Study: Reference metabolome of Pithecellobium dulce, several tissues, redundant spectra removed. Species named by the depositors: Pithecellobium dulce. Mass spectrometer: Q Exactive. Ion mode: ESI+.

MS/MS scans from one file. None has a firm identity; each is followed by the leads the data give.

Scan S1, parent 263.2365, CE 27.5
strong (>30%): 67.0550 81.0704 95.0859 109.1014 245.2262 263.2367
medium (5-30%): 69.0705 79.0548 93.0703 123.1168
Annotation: Ion formula C18H31O+; adduct and structure open.
Peak assignments: 67.0550 = C5H7+; 69.0705 = C5H9+; 79.0548 = C6H7+; 81.0704 = C6H9+; 93.0703 = C7H9+; 95.0859 = C7H11+; 109.1014 = C8H13+; 123.1168 = C9H15+; 245.2262 = C18H29+ (loss of H2O); 263.2367 = C18H31O+ (precursor)

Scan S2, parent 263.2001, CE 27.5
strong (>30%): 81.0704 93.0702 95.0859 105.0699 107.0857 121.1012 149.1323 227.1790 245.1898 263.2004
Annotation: Tentatively the lipid FA 17:3;O (C17H28O3, [M+H-H2O]+).
Peak assignments: 81.0704 = C6H9+; 93.0702 = C7H9+; 95.0859 = C7H11+; 105.0699 = C8H9+; 107.0857 = C8H11+; 121.1012 = C9H13+; 149.1323 = C11H17+; 227.1790 = C17H23+ (loss of 2 H2O); 245.1898 = C17H25O+ (loss of H2O); 263.2004 = C17H27O2+ (precursor)

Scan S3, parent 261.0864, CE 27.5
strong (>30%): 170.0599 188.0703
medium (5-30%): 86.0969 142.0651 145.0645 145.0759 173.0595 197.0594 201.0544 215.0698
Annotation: Best ion formula, uncertain: C13H13N2O4+.
Peak assignments: 142.0651 = C10H8N+; 145.0645 = C10H9O+; 145.0759 = C9H9N2+; 170.0599 = C11H8NO+ (loss of C2H5NO3); 173.0595 = C11H9O2+ (loss of C2H4N2O2); 188.0703 = C11H10NO2+ (loss of C2H3NO2); 201.0544 = C12H9O3+ (loss of CH4N2O)
Possible structures for C13H12N2O4 [M+H]+ (probability): O=C(O)C1Cc2c([nH]c3ccccc23)C(C(=O)O)N1: 38%; O=CC(=O)NC(Cc1c[nH]c2ccccc12)C(=O)O (in silico): 4%; other: 58%

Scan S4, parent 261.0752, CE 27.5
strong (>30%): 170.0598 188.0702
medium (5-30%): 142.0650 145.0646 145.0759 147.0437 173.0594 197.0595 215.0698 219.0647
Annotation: Best ion formula, uncertain: C14H13O5+. Some main peaks are unassigned, so the spectrum may be mixed.

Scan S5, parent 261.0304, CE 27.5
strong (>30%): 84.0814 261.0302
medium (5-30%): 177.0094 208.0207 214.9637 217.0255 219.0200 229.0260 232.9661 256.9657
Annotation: Neutral losses: C2H2O to 219.0200.

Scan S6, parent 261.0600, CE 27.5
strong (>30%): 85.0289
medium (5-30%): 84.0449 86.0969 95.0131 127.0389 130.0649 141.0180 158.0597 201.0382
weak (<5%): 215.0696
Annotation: Neutral losses: C6H8O6 to 85.0289. Low-mass fragments fit 127.0389 C6H7O3+, 95.0131 C5H3O2+, 85.0289 C4H5O2+, 84.0449 C4H6NO+.

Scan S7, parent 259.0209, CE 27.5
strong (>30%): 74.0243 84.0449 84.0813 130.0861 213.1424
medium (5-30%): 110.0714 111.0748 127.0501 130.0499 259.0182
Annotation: Low-mass fragments fit 130.0499 C5H8NO3+, 127.0501 C5H7N2O2+, 110.0714 C5H8N3+, 74.0243 C2H4NO2+. Often a marker: 110.0714 (histidine immonium); isomers are possible.

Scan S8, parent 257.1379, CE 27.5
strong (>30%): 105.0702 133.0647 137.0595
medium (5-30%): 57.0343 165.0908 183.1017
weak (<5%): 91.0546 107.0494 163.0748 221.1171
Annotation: Tentatively 2-[4-(3-Hydroxypropyl)-2-methoxyphenoxy]-1,3-propanediol, COc1cc(CCCO)ccc1OC(CO)CO (C13H20O5, [M+H]+).
Peak assignments: 57.0343 = C3H5O+; 105.0702 = C8H9+; 133.0647 = C9H9O+; 137.0595 = C8H9O2+; 165.0908 = C10H13O2+ (loss of C3H8O3); 183.1017 = C10H15O3+ (loss of C3H6O2)
Possible structures for C13H20O5 [M+H]+ (probability): 2-[4-(3-Hydroxypropyl)-2-methoxyphenoxy]-1,3-propanediol, COc1cc(CCCO)ccc1OC(CO)CO: 63%; other: 37%

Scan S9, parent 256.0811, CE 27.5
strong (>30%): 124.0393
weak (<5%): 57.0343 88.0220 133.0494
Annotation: Likely ribosylnicotinic acid, O=C([O-])c1ccc[n+](C2OC(CO)C(O)C2O)c1 (C11H14NO6, [M]+). Likely class: Organooxygen compounds.
Peak assignments: 57.0343 = C3H5O+; 124.0393 = C6H6NO2+ (*[n+]1cccc(C(=O)[O-])c1); 133.0494 = C5H9O4+ (*C1OC(CO)C(O)C1O)
Possible structures for C11H13NO6 [M]+ (probability): ribosylnicotinic acid, O=C([O-])c1ccc[n+](C2OC(CO)C(O)C2O)c1: 83%; other: 17%

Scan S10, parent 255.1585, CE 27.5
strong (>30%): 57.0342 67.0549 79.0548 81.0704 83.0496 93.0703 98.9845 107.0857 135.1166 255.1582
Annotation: C14H23O4+; most likely C14H22O4 as [M+H]+. No structure assigned.
Peak assignments: 57.0342 = C3H5O+; 67.0549 = C5H7+; 79.0548 = C6H7+; 81.0704 = C6H9+; 83.0496 = C5H7O+; 93.0703 = C7H9+; 107.0857 = C8H11+; 135.1166 = C10H15+; 255.1582 = C14H23O4+ (precursor)

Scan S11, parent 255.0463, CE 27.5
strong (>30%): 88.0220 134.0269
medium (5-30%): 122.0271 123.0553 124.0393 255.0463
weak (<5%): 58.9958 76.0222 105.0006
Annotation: Tentatively Djenkolic Acid, NC(CSCSCC(N)C(=O)O)C(=O)O or a related isomer (C7H14N2O4S2, [M+H]+). Likely class: Carboxylic acids and derivatives.
Peak assignments: 58.9958 = C2H3S+; 76.0222 = C2H6NS+; 88.0220 = C3H6NS+; 122.0271 = C3H8NO2S+; 123.0553 = C6H7N2O+; 124.0393 = C6H6NO2+; 134.0269 = C4H8NO2S+; 255.0463 = C7H15N2O4S2+ (precursor)
Possible structures for C7H14N2O4S2 [M+H]+ (probability): Djenkolic Acid, NC(CSCSCC(N)C(=O)O)C(=O)O: 45%; NC(CCSSCC(N)C(=O)O)C(=O)O: 24%; O=C(O)C(CS)NCNC(CS)C(=O)O: 8%; CC(SSCC(N)C(=O)O)C(N)C(=O)O: 4%; O=C(O)CSCNCNCSCC(=O)O: 3%; other: 16%

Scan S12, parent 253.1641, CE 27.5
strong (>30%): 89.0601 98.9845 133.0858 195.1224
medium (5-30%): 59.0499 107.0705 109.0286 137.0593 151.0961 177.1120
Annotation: C11H25O6+; most likely C11H24O6 as [M+H]+. No structure assigned.
Peak assignments: 59.0499 = C3H7O+; 89.0601 = C4H9O2+; 107.0705 = C4H11O3+; 109.0286 = C6H5O2+; 133.0858 = C6H13O3+; 137.0593 = C8H9O2+; 151.0961 = C6H15O4+; 177.1120 = C8H17O4+ (loss of C3H8O2); 195.1224 = C8H19O5+ (loss of C3H6O)
Possible structures for C11H24O6 [M+H]+ (probability): 2,5,8,11,14-Pentaoxahexadecan-16-ol, COCCOCCOCCOCCOCCO: 10%; other: 90%

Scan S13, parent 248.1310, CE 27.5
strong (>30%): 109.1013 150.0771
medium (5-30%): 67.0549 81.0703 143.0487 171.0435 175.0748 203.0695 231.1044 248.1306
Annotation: Best ion formula, uncertain: C11H22NO3S+.
Peak assignments: 67.0549 = C5H7+; 81.0703 = C6H9+; 109.1013 = C8H13+; 231.1044 = C11H19O3S+ (loss of NH3); 248.1306 = C11H22NO3S+ (precursor)

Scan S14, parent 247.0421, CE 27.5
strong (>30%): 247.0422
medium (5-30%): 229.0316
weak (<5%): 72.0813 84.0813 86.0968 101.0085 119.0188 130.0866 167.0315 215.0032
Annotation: Candidate ion formulas, none certain: C5H15N2O5S2+ (53% of fragment height). Neutral losses: H2O to 229.0316.

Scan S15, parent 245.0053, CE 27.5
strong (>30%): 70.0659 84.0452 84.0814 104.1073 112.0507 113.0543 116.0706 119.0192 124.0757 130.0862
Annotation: Low-mass fragments fit 112.0507 C4H6N3O+.

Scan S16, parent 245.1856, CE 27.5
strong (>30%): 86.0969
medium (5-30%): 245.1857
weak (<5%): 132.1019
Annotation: Tentatively Leucylleucine, CC(C)CC(N)C(=O)NC(CC(C)C)C(=O)O or a related isomer (C12H24N2O3, [M+H]+).
Peak assignments: 86.0969 = C5H12N+; 132.1019 = C6H14NO2+; 245.1857 = C12H25N2O3+ (precursor)
Possible structures for C12H24N2O3 [M+H]+ (probability): Leucylleucine, CC(C)CC(N)C(=O)NC(CC(C)C)C(=O)O: 53%; H-Leu-Ile-OH, CCC(C)C(NC(=O)C(N)CC(C)C)C(=O)O: 7%; H-Ile-Leu-OH, CCC(C)C(N)C(=O)NC(CC(C)C)C(=O)O: 4%; other: 36%

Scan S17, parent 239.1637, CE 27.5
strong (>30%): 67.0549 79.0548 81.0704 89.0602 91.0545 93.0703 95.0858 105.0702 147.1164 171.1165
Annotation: C14H23O3+; most likely C14H22O3 as [M+H]+. No structure assigned.
Peak assignments: 67.0549 = C5H7+; 79.0548 = C6H7+; 81.0704 = C6H9+; 91.0545 = C7H7+; 93.0703 = C7H9+; 95.0858 = C7H11+; 105.0702 = C8H9+; 147.1164 = C11H15+ (loss of C3H8O3); 171.1165 = C13H15+ (loss of CH8O3)

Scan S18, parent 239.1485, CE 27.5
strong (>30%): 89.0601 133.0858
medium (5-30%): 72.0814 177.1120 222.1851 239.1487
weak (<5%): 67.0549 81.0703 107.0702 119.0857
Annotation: Likely pentaethylene glycol, OCCOCCOCCOCCOCCO (C10H22O6, [M+H]+).
Peak assignments: 67.0549 = C5H7+; 89.0601 = C4H9O2+ (*CCOCCO); 107.0702 = C4H11O3+ (*OCCOCCO); 133.0858 = C6H13O3+ (*CCOCCOCCO); 177.1120 = C8H17O4+ (*CCOCCOCCOCCO); 239.1487 = C10H23O6+ (precursor)
Possible structures for C10H22O6 [M+H]+ (probability): pentaethylene glycol, OCCOCCOCCOCCOCCO: 87%; other: 13%

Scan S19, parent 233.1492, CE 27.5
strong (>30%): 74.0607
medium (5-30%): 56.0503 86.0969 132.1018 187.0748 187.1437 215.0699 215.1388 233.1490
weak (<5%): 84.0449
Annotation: C10H21N2O4+; most likely C10H20N2O4 as [M+H]+. No structure assigned.
Peak assignments: 56.0503 = C3H6N+; 74.0607 = C3H8NO+; 86.0969 = C5H12N+; 132.1018 = C6H14NO2+; 187.1437 = C9H19N2O2+ (loss of CH2O2); 215.1388 = C10H19N2O3+ (loss of H2O); 233.1490 = C10H21N2O4+ (precursor)
Possible structures for C10H20N2O4 [M+H]+ (probability): Threonylleucine, CC(C)CC(NC(=O)C(N)C(C)O)C(=O)O: 30%; Thr-Ile, CCC(C)C(NC(=O)C(N)C(C)O)C(=O)O: 10%; other: 60%

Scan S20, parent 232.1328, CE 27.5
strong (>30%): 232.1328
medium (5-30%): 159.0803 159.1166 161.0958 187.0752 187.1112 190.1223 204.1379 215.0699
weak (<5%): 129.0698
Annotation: Ion formula C14H18NO2+; adduct and structure open.
Peak assignments: 129.0698 = C10H9+; 159.0803 = C11H11O+ (loss of C3H7NO); 159.1166 = C12H15+ (loss of C2H3NO2); 161.0958 = C11H13O+ (loss of C3H5NO); 187.0752 = C12H11O2+ (loss of C2H7N); 187.1112 = C13H15O+ (loss of CH3NO); 190.1223 = C12H16NO+ (loss of C2H2O); 204.1379 = C13H18NO+ (loss of CO); 232.1328 = C14H18NO2+ (precursor)

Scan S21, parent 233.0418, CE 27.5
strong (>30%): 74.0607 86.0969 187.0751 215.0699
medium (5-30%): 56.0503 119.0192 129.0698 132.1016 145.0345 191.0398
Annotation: Low-mass fragments fit 74.0607 C3H8NO+.

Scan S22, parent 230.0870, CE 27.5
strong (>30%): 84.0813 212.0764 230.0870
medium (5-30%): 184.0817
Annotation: Neutral losses: H2O to 212.0764. Low-mass fragments fit 84.0813 C5H10N+. Often a marker: 84.0813 (lysine or pipecolate immonium); isomers are possible.

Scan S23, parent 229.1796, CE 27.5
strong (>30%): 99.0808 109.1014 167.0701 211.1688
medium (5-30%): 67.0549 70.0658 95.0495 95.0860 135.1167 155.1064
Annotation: Neutral losses: H2O to 211.1688. Low-mass fragments fit 109.1014 C8H13+, 99.0808 C6H11O+, 95.0860 C7H11+.

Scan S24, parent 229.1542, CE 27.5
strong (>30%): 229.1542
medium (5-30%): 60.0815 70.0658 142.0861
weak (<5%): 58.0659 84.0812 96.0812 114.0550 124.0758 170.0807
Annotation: Tentatively Tmap, CC(C(=O)N1CCCC1C(=O)[O-])[N+](C)(C)C (C11H21N2O3, [M]+).
Peak assignments: 58.0659 = C3H8N+; 60.0815 = C3H10N+; 70.0658 = C4H8N+; 84.0812 = C5H10N+; 96.0812 = C6H10N+; 114.0550 = C5H8NO2+; 124.0758 = C7H10NO+; 142.0861 = C7H12NO2+ (loss of C4H9NO); 170.0807 = C8H12NO3+ (loss of C3H9N); 229.1542 = C11H21N2O3+ (precursor)
Possible structures for C11H20N2O3 [M]+ (probability): Tmap, CC(C(=O)N1CCCC1C(=O)[O-])[N+](C)(C)C: 70%; other: 30%

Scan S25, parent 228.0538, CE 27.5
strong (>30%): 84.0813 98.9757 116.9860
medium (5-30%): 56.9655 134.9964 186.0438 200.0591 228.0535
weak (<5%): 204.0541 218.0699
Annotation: Neutral losses: CO to 200.0591. Low-mass fragments fit 84.0813 C5H10N+. Often a marker: 84.0813 (lysine or pipecolate immonium); isomers are possible.

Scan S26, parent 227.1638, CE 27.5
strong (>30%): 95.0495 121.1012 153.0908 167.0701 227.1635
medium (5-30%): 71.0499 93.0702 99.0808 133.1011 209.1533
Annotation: Neutral losses: H2O to 209.1533. Low-mass fragments fit 121.1012 C9H13+, 99.0808 C6H11O+, 95.0495 C6H7O+, 93.0702 C7H9+, 71.0499 C4H7O+.

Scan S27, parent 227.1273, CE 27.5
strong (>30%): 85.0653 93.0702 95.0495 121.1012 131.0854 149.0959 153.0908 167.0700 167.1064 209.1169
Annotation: Neutral losses: H2O to 209.1169, C2H4O2 to 167.1064. Low-mass fragments fit 121.1012 C9H13+, 95.0495 C6H7O+, 93.0702 C7H9+, 85.0653 C5H9O+.

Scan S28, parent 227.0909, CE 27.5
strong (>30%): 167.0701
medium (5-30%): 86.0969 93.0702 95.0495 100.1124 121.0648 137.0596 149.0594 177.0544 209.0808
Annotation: Neutral losses: H2O to 209.0808, C2H4O2 to 167.0701, C5H8O4 to 95.0495. Low-mass fragments fit 121.0648 C8H9O+, 95.0495 C6H7O+, 93.0702 C7H9+.

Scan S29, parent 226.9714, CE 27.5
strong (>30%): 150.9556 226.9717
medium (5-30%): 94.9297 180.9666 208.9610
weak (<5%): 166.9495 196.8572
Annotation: Reads as inorganic or metal-containing ion.

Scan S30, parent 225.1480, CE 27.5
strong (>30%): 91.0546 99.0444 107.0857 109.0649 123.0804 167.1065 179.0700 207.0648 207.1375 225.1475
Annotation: Neutral losses: H2O to 207.1375. Low-mass fragments fit 123.0804 C8H11O+, 109.0649 C7H9O+, 107.0857 C8H11+, 99.0444 C5H7O2+, 91.0546 C7H7+. Often a marker: 91.0546 (benzyl or tropylium); isomers are possible.

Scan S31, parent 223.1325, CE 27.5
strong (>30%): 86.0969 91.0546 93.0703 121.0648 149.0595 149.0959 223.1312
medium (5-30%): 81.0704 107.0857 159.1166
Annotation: Neutral losses: CH2O2 + H2O to 159.1166. Low-mass fragments fit 159.1166 C12H15+, 149.0959 C10H13O+, 121.0648 C8H9O+, 107.0857 C8H11+, 93.0703 C7H9+, 91.0546 C7H7+, 86.0969 C5H12N+, 81.0704 C6H9+. Often a marker: 91.0546 (benzyl or tropylium), 86.0969 (leucine or isoleucine immonium); isomers are possible.

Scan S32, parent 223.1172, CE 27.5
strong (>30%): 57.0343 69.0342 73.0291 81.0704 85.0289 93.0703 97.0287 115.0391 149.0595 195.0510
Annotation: Low-mass fragments fit 93.0703 C7H9+, 81.0704 C6H9+, 73.0291 C3H5O2+, 69.0342 C4H5O+.

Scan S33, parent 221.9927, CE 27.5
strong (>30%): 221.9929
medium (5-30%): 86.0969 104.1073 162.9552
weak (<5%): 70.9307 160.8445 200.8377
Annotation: No confident match or formula.

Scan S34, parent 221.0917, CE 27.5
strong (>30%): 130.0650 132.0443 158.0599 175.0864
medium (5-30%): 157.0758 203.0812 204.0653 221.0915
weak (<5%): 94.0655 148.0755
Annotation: Tentatively Oxindolylalanine, NC(CC1C(=O)Nc2ccccc21)C(=O)O (C11H12N2O3, [M+H]+). Likely class: Indoles and derivatives.
Peak assignments: 130.0650 = C9H8N+ (loss of C2H5NO3); 132.0443 = C8H6NO+ (loss of C3H7NO2); 157.0758 = C10H9N2+ (loss of CH2O2 + H2O); 158.0599 = C10H8NO+ (loss of CH5NO2); 175.0864 = C10H11N2O+ (loss of CH2O2); 203.0812 = C11H11N2O2+ (loss of H2O); 204.0653 = C11H10NO3+ (loss of NH3); 221.0915 = C11H13N2O3+ (precursor)
Possible structures for C11H12N2O3 [M+H]+ (probability): Oxindolylalanine, NC(CC1C(=O)Nc2ccccc21)C(=O)O: 64%; O=C(O)C1CC2c3ccccc3NOC2N1: 4%; 2-(3-amino-2-oxo-3,4-dihydro-1H-quinolin-4-yl)acetic acid, NC1C(=O)Nc2ccccc2C1CC(=O)O: 4%; O=C(O)C1CC2(O)c3ccccc3NC2N1: 3%; other: 25%
